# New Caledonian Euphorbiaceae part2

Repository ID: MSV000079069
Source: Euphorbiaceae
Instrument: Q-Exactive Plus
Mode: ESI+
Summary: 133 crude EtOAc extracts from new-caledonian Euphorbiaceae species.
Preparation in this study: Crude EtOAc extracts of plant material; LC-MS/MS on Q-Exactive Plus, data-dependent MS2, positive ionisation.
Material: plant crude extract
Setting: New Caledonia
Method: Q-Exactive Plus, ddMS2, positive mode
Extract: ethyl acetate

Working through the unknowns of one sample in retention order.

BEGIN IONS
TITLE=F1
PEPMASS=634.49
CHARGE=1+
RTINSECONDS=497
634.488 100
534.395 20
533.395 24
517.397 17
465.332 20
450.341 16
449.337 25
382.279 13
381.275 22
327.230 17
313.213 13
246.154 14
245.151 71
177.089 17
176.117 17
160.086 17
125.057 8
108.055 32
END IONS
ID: Unassigned.

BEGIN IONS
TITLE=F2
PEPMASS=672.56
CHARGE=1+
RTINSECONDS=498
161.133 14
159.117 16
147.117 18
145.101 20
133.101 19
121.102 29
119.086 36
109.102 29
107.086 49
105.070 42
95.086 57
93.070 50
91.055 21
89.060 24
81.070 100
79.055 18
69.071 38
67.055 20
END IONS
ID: Small ions: 161.133 C12H17+, 159.117 C12H15+, 147.117 C11H15+, 145.101 C11H13+, 119.086 C9H11+, 109.102 C8H13+, 107.086 C8H11+, 105.070 C8H9+, 95.086 C7H11+, 93.070 C7H9+, 91.055 C7H7+, 89.060 C4H9O2+, 81.070 C6H9+, 79.055 C6H7+. Often a marker: 91.055 (benzyl or tropylium), 89.060 (polyethylene glycol unit); isomers are possible.

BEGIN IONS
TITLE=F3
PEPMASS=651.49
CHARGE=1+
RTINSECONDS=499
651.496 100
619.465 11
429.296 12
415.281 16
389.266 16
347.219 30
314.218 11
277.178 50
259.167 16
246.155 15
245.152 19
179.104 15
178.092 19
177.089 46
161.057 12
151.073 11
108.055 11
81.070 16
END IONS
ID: Small ions: 81.070 C6H9+.
